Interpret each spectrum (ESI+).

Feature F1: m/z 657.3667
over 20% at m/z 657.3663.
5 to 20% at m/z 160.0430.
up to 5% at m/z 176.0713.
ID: Ion formula C28H58NaO15+; adduct and structure open. Another ion of the same compound would help confirm this. Observed at 5.3 min.

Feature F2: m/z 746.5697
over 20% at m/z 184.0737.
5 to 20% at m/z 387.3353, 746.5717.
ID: Best ion formula, uncertain: C41H81NO8P+. Estimated probability 0.53. Observed at 16.6 min.
Peak formulas, by exact mass: 184.0737 C5H15NO4P+ | 746.5717 C41H81NO8P+ (precursor)

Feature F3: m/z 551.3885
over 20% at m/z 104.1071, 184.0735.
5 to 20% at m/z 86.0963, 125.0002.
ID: Lipid LPC 20:1 (C28H56NO7P, [M+H]+); chains and positions are not fixed. The selected precursor is its M+1 isotope peak. Estimated probability 0.92. Observed at 13.2 min.

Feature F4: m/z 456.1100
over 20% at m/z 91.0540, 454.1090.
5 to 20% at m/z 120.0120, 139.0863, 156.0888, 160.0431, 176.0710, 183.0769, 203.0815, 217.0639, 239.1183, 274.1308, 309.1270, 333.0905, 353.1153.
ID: By mass alone: 139.0863 C7H11N2O+, 91.0540 C7H7+. Often a marker: 91.0540 (benzyl or tropylium); isomers are possible. Observed at 5.8 min.

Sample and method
Sample origin: Mus musculus
Acquired on: impact II
Preparation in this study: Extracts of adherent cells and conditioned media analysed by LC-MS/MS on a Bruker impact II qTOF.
This injection: material: conditioned medium; treatment: unexposed control; strain: LA-4; time: 3 h post exposure
Project: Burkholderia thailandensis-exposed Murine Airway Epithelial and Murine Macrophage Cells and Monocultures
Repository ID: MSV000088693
